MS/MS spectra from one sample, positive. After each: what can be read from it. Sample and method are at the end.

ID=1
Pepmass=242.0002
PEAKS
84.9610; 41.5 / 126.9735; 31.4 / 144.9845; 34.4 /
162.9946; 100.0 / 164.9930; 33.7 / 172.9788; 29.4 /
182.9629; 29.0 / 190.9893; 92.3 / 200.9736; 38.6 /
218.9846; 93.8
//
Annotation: Likely inorganic or metal-containing ion. Elutes at 0.2 min.

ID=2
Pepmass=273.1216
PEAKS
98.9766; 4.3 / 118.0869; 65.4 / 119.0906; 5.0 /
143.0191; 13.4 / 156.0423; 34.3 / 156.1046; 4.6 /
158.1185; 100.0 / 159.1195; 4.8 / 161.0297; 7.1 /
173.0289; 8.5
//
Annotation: Small ions: 158.1185 C8H16NO2+, 118.0869 C5H12NO2+. Elutes at 0.2 min.

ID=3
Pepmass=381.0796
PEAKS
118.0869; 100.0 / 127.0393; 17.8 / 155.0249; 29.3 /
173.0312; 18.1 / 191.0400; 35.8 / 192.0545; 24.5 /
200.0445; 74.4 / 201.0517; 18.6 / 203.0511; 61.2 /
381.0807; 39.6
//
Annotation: Small ions: 118.0869 C5H12NO2+. Elutes at 0.3 min.

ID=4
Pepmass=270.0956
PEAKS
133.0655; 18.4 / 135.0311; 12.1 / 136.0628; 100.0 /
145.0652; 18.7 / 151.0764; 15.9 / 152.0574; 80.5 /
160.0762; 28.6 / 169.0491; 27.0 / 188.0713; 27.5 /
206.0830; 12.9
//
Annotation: Not annotated. Elutes at 0.5 min.

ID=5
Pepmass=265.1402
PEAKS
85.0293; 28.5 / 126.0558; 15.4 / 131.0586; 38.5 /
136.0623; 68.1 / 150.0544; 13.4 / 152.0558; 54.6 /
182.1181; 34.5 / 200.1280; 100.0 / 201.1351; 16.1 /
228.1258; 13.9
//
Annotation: Small ions: 85.0293 C4H5O2+. Elutes at 0.5 min.

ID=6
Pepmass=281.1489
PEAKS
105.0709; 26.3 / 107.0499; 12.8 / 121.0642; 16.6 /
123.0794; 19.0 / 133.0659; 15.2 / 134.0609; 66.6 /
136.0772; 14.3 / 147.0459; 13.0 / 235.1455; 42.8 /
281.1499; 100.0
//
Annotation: Neutral losses: CH2O2 to 235.1455. Small ions: 107.0499 C7H7O+, 105.0709 C8H9+. Formula candidates: C14H21N2O4+, score 0.45. Elutes at 0.8 min.

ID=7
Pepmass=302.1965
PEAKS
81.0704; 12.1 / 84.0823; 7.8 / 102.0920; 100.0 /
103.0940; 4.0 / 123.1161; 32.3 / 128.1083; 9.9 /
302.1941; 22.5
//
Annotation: Tentatively CC1(C)CC(OC(=O)CCC(=O)O)CC(C)(C)N1CCO (C15H27NO5, [M+H]+). A better scan would help confirm this. Elutes at 1.1 min.
Structure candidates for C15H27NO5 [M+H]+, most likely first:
- CC1(C)CC(OC(=O)CCC(=O)O)CC(C)(C)N1CCO, p=52%
- CCON1C(C)(C)CC(OC(=O)CCC(=O)O)CC1(C)C, p=4%
- none of these, p=44%

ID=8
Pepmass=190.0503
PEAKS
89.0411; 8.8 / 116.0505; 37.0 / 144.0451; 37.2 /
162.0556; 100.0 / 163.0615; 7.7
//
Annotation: Neutral losses: CO to 162.0556, CH2O2 to 144.0451, C2H2O3 to 116.0505. Fragments: 162.0556 C9H8NO2+, 144.0451 C9H6NO+, 116.0505 C8H6N+. Tentatively Kynurenic acid, O=C(O)c1cc(=O)c2ccccc2[nH]1 or a related isomer (C10H7NO3, [M+H]+). Class: Quinolines and derivatives. Elutes at 1.6 min.
Structure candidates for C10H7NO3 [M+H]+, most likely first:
- Kynurenic acid, O=C(O)c1cc(=O)c2ccccc2[nH]1, p=46%
- 8-hydroxy-2-quinolinecarboxylic acid, O=C(O)c1ccc2cccc(O)c2n1, p=5%
- none of these, p=49%

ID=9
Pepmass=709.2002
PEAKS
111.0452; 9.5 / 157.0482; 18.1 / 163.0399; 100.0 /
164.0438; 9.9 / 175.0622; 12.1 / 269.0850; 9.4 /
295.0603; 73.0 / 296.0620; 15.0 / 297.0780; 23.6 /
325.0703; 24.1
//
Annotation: Small ions: 111.0452 C6H7O2+. Elutes at 2.3 min.

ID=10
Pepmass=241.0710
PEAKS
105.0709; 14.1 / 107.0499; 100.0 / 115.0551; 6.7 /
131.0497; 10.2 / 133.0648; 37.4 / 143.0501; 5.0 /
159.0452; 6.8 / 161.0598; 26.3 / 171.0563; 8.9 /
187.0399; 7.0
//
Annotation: Main product ions: 161.0598 C10H9O2+, 133.0648 C9H9O+, 107.0499 C7H7O+. Tentatively Eucomic acid, O=C(O)CC(O)(Cc1ccc(O)cc1)C(=O)O (C11H12O6, [M+H]+). Elutes at 2.3 min.
Structure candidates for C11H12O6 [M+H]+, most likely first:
- Eucomic acid, O=C(O)CC(O)(Cc1ccc(O)cc1)C(=O)O, p=61%
- 2-hydroxy-2-[2-(4-hydroxyphenyl)ethyl]propanedioic acid, O=C(O)C(O)(CCc1ccc(O)cc1)C(=O)O, p=4%
- O=C(O)C(Cc1ccc(O)c(CO)c1)C(=O)O, p=3%
- none of these, p=32%

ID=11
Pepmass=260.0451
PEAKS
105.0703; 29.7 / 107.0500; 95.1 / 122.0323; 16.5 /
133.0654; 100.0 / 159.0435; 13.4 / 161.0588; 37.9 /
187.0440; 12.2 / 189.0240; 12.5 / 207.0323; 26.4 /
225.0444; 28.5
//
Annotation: Small ions: 107.0500 C7H7O+. Elutes at 2.4 min.

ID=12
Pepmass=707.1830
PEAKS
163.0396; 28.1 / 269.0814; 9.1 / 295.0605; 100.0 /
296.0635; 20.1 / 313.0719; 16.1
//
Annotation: Main product ions: 295.0605 C17H11O5+, 163.0396 C9H7O3+. Tentative composition C32H35O18+. Class: Aryltetralin lignans. Elutes at 2.4 min.

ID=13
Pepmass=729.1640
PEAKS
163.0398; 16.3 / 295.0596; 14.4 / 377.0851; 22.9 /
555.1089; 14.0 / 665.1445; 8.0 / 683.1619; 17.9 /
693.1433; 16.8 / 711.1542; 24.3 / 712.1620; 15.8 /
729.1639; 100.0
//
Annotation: Neutral losses: H2O to 711.1542, 2 H2O to 693.1433, CH2O2 to 683.1619. C32H34NaO18+; most likely C32H34O18 as [M+Na]+. No structure assigned. Another ion of the same compound would help confirm this. Elutes at 2.4 min.

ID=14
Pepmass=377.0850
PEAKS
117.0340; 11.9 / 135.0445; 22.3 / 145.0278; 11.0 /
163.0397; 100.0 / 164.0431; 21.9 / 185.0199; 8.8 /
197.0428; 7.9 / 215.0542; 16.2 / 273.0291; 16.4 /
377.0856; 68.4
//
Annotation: Fragment formulas: 215.0542 C7H12NaO6+, 163.0397 C9H7O3+, 135.0445 C8H7O2+, 117.0340 C8H5O+. Tentatively Chlorogenic Acid, O=C(C=Cc1ccc(O)c(O)c1)OC1CC(O)(C(=O)O)CC(O)C1O (C16H18O9, [M+Na]+). Elutes at 2.5 min.
Structure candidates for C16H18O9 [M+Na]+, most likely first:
- Chlorogenic Acid, O=C(C=Cc1ccc(O)c(O)c1)OC1CC(O)(C(=O)O)CC(O)C1O, p=54%
- Cryptochlorogenic acid, O=C(C=Cc1ccc(O)c(O)c1)OC1C(O)CC(O)(C(=O)O)CC1O, p=13%
- 1-Caffeoylquinic acid, O=C(C=Cc1ccc(O)c(O)c1)OC1(C(=O)O)CC(O)C(O)C(O)C1, p=5%
- none of these, p=28%

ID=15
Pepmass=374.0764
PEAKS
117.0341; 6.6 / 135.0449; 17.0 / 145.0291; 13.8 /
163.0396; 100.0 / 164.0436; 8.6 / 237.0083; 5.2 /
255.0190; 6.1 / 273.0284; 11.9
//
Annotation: Unknown. Elutes at 2.5 min.

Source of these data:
Organism: Ceratotherium simum simum
Instrument: maXis
Preparation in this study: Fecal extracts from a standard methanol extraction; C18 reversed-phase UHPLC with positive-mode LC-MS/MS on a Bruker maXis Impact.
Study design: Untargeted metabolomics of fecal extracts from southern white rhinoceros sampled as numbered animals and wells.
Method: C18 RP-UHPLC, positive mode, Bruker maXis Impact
Extract: methanol
Material: feces
Title: SD Zoo - TheWilds - Maxis
Tags: Rhino, fecal
MassIVE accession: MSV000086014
